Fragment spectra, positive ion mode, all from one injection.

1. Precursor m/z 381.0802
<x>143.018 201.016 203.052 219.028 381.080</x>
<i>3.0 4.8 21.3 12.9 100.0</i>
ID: Likely formula C15H18O10 ([M+Na]+, ion C15H18NaO10+). Retention 15 s.
Peak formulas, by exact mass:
  219.028 C9H8NaO5+
  381.080 C15H18NaO10+ (precursor)

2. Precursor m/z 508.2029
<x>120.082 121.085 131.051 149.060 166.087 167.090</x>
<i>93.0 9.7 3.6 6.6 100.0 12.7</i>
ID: Tentative composition C21H34NO13+. This ion alone may not settle the call. Retention 30 s.
Peak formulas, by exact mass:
  120.082 C8H10N+
  149.060 C9H9O2+
  166.087 C9H12NO2+

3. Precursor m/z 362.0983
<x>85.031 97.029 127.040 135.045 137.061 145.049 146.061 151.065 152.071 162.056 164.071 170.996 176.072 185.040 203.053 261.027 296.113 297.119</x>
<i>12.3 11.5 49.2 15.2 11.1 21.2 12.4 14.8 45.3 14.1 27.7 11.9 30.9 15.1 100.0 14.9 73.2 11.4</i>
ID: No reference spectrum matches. Tentative formulas, best first: C12H22NNaO8P+ 0.11. Low-mass fragments fit 127.040 C6H7O3+. Retention 34 s.

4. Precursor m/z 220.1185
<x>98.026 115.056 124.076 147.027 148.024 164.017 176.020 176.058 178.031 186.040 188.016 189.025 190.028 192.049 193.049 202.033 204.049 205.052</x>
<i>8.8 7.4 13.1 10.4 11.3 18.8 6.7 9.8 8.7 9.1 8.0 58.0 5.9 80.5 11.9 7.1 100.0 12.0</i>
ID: Ion formula C9H18NO5+; adduct and structure open. This scan alone may not settle the call. Some main peaks are unassigned, so the spectrum may be mixed. Retention 37 s.

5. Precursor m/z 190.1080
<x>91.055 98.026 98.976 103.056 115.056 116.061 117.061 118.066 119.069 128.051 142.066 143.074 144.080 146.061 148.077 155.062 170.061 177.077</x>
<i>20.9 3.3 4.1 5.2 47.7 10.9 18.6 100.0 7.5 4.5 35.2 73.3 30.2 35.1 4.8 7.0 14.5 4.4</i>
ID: Tentative composition C8H16NO4+. Some main peaks are unassigned, so the spectrum may be mixed. Retention 52 s.

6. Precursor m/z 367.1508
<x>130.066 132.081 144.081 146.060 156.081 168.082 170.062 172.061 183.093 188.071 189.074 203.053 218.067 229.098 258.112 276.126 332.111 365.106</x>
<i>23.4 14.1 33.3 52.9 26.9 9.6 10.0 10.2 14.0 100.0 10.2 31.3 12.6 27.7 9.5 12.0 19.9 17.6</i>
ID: Tentative composition C17H23N2O7+. This scan alone may not settle the call. Retention 54 s.

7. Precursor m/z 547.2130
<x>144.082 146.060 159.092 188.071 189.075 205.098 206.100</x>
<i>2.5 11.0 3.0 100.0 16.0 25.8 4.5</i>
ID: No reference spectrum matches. Tentative formulas, best first: C27H35N2O8S+ 0.12. Retention 54 s.

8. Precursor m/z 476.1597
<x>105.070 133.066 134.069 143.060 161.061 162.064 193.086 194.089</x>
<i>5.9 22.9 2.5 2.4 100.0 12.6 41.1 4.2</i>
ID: Tentative composition C20H30NO10S+. Retention 99 s.
Peak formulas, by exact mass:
  105.070 C8H9+
  133.066 C9H9O+
  161.061 C10H9O2+
  193.086 C11H13O3+

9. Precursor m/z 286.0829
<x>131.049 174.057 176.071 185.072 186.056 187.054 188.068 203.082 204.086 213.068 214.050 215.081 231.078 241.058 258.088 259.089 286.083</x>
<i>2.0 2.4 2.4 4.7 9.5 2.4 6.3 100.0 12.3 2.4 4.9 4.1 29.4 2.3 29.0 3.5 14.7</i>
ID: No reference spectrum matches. Tentative formulas, best first: C14H12N3O4+ 0.73. Top candidate: [M+H]+ of C14H11N3O4. Under C14H12N3O4+: main product ions: 258.088 C13H12N3O3+, 231.078 C12H11N2O3+, 203.082 C11H11N2O2+, 186.056 C11H8NO2+, 185.072 C11H9N2O+. Neutral losses: CO to 258.088. Retention 163 s.

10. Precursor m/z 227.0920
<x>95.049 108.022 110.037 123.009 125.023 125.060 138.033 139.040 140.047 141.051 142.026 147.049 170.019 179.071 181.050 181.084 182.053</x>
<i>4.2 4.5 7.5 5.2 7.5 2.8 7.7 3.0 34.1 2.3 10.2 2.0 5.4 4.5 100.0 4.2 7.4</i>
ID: Likely formula C11H14O5 ([M+H]+, ion C11H15O5+). Retention 186 s.

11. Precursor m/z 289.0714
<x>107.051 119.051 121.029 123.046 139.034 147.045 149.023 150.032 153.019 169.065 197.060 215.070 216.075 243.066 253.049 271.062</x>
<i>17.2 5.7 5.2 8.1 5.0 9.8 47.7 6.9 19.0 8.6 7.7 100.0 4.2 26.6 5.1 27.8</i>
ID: Ion formula C15H13O6+; adduct and structure open. This ion alone may not settle the call. Retention 190 s.

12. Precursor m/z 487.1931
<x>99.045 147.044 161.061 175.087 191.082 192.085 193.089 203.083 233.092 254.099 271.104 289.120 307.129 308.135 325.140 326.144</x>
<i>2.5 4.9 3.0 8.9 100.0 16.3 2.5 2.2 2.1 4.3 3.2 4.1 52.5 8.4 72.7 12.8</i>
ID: Likely formula C21H30N2O11 ([M+H]+, ion C21H31N2O11+). Class: Diazanaphthalenes. Retention 195 s.
Peak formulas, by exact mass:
  147.044 C9H7O2+
  175.087 C10H11N2O+
  191.082 C10H11N2O2+
  254.099 C19H12N+
  289.120 C15H17N2O4+
  307.129 C15H19N2O5+
  325.140 C15H21N2O6+

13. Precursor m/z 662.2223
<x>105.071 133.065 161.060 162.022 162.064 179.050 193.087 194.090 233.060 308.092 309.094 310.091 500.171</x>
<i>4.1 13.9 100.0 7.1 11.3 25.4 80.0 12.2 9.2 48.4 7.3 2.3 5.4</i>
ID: Likely formula C27H39N3O14S ([M+H]+, ion C27H40N3O14S+). Retention 196 s.
Peak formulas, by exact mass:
  105.071 C8H9+
  133.065 C9H9O+
  161.060 C10H9O2+
  162.022 C5H8NO3S+
  193.087 C11H13O3+
Structure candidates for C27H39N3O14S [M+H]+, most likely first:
  COc1cc(C=CCSCC(NC(=O)CCC(N)C(=O)O)C(=O)NCC(=O)O)cc(OC)c1OC1OC(CO)C(O)C(O)C1O (in silico), p=0.21
  not listed, p=0.79

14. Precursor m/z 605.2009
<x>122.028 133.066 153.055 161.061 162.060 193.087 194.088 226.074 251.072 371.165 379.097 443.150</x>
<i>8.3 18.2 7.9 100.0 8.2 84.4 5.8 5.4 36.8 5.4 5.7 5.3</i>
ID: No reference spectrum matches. Tentative formulas, best first: C29H37N2O8S2+ 0.11. Retention 198 s.

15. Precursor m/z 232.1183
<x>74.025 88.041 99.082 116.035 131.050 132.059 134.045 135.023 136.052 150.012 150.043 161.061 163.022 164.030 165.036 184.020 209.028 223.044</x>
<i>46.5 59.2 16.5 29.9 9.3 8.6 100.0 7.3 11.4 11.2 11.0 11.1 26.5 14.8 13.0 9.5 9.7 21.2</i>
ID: Likely formula C10H17NO5 ([M+H]+, ion C10H18NO5+). Some main peaks are unassigned, so the spectrum may be mixed. Retention 199 s.

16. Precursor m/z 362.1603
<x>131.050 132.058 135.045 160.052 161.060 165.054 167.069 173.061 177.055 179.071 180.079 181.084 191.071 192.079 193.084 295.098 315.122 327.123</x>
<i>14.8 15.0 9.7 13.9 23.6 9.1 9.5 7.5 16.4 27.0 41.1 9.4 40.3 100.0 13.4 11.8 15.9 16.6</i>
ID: Likely formula C19H20O6 ([M+NH4]+, ion C19H24NO6+). Retention 199 s.
Peak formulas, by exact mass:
  131.050 C9H7O+
  132.058 C9H8O+•
  135.045 C8H7O2+
  160.052 C10H8O2+•
  161.060 C10H9O2+
  173.061 C11H9O2+
  177.055 C10H9O3+
  179.071 C10H11O3+
  180.079 C10H12O3+•
  191.071 C11H11O3+
  192.079 C11H12O3+•
  295.098 C18H15O4+
  327.123 C19H19O5+

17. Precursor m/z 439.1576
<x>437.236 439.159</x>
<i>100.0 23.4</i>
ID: Tentative composition C19H28NaO10+. This ion alone may not settle the call. Some main peaks are unassigned, so the spectrum may be mixed. Retention 210 s.

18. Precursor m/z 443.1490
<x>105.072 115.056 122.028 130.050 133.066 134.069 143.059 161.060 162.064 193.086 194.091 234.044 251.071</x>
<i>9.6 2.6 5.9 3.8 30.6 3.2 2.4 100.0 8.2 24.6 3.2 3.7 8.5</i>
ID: Likely formula C19H26N2O8S ([M+H]+, ion C19H27N2O8S+). Class: Carboxylic acids and derivatives. Retention 219 s.
Peak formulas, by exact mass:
  105.072 C8H9+
  122.028 C3H8NO2S+
  133.066 C9H9O+
  161.060 C10H9O2+
  193.086 C11H13O3+
Structure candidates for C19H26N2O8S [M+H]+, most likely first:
  N-gamma-glutamyl-S-sinapyl-cysteine, COc1cc(C=CCSCC(NC(=O)CCC(N)C(=O)O)C(=O)O)cc(OC)c1O, p=0.27
  not listed, p=0.73

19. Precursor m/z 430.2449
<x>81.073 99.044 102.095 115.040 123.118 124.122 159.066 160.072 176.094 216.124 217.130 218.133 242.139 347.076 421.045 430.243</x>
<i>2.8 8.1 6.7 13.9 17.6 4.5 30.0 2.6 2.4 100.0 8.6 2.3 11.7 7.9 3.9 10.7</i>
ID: Likely COC(=O)CCC(=O)OCCN1C(C)(C)CC(OC(=O)CCC(=O)OC)CC1(C)C (C21H35NO8, [M+H]+). Retention 235 s.
Peak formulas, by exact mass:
  99.044 C5H7O2+
  115.040 C5H7O3+ (piece *C(=O)CCC(=O)OC)
  123.118 C9H15+
  159.066 C7H11O4+ (piece *CCOC(=O)CCC(=O)OC)
  216.124 C10H18NO4+
  242.139 C12H20NO4+
  430.243 C21H36NO8+ (precursor)
Structure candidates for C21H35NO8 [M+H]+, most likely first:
  COC(=O)CCC(=O)OCCN1C(C)(C)CC(OC(=O)CCC(=O)OC)CC1(C)C, p=0.78
  not listed, p=0.22

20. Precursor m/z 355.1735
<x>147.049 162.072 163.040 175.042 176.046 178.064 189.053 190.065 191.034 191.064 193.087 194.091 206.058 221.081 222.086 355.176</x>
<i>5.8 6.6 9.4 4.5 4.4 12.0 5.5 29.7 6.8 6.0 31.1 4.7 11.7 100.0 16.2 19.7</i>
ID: Likely formula C16H28O7 ([M+Na]+, ion C16H28NaO7+). This ion alone may not settle the call. Retention 239 s.
Peak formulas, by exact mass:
  163.040 C9H7O3+
  178.064 C10H10O3+•
  190.065 C11H10O3+•
  193.087 C11H13O3+
  221.081 C10H14NaO4+
  355.176 C16H28NaO7+ (precursor)

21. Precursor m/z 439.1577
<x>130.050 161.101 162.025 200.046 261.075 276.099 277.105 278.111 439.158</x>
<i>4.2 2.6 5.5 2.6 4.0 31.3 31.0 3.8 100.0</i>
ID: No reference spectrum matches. No formula scored well. Neutral losses: C6H10O5 to 277.105. Low-mass fragments fit 130.050 C5H8NO3+. Retention 243 s.

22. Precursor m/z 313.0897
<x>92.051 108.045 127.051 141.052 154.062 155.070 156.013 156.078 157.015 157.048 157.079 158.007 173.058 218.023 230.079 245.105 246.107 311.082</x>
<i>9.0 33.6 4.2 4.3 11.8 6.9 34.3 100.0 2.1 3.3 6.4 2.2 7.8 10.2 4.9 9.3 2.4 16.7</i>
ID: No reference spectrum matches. No formula scored well. Low-mass fragments fit 156.078 C6H10N3O2+, 108.045 C6H6NO+, 92.051 C6H6N+. Retention 262 s.

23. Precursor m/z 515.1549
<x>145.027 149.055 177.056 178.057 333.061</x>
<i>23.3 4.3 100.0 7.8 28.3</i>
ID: Tentative composition C26H27O11+. Retention 262 s.
Peak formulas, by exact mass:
  177.056 C10H9O3+
  333.061 C16H13O8+
Structure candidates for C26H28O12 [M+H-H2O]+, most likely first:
  COc1cc(C=CC(=O)OC2C(O)C(O)C(O)C(OC(=O)C=Cc3ccc(O)c(OC)c3)C2O)ccc1O, p=0.09
  COc1cc(C=CC(=O)OC2C(O)C(O)C(OC(=O)C=Cc3ccc(O)c(OC)c3)C(O)C2O)ccc1O, p=0.06
  not listed, p=0.85

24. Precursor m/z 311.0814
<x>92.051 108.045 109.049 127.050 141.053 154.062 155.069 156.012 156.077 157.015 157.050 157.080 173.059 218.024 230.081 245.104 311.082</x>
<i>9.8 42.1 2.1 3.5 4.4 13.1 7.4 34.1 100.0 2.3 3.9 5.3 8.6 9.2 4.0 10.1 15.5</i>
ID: Likely Sulfadimethoxine, COc1cc(NS(=O)(=O)c2ccc(N)cc2)nc(OC)n1 (C12H14N4O4S, [M+H]+). Class: Benzene and substituted derivatives. Retention 263 s.
Peak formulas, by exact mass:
  108.045 C6H6NO+
  154.062 C6H8N3O2+ (piece *Nc1cc(OC)nc(OC)n1)
  156.012 C6H6NO2S+ (piece *S(=O)(=O)c1ccc(N)cc1)
  156.077 C6H10N3O2+ (piece *Nc1cc(OC)nc(OC)n1)
  218.024 C6H8N3O4S+ (piece *S(=O)(=O)Nc1cc(OC)nc(OC)n1)
  245.104 C12H13N4O2+
  311.082 C12H15N4O4S+ (precursor)
Structure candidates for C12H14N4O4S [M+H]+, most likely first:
  Sulfadimethoxine, COc1cc(NS(=O)(=O)c2ccc(N)cc2)nc(OC)n1, p=0.79
  sulphamoprine, COc1cc(OC)nc(NS(=O)(=O)c2ccc(N)cc2)n1, p=0.09
  Sulfadoxine, COc1ncnc(NS(=O)(=O)c2ccc(N)cc2)c1OC, p=0.05
  not listed, p=0.07

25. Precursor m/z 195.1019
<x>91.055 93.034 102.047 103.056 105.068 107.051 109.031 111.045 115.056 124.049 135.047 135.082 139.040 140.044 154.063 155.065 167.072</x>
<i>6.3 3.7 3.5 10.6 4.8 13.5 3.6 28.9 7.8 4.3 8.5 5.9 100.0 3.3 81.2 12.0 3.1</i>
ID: Ion formula C11H15O3+; adduct and structure open. Retention 266 s.
Peak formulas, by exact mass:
  91.055 C7H7+
  111.045 C6H7O2+
  135.082 C9H11O+
  139.040 C7H7O3+
  154.063 C8H10O3+•

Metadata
Source given for the study: food metagenome
Acquired on: maXis
This injection: material: Banana_raw; extract: ethanol-water (19:1); setting: solid material, frozen; method: C18 reverse phase UHPLC, ESI positive, Bruker maXis impact HD; food category: food_source_plant
Project: GFOP - Food - Beverage - Data set 1
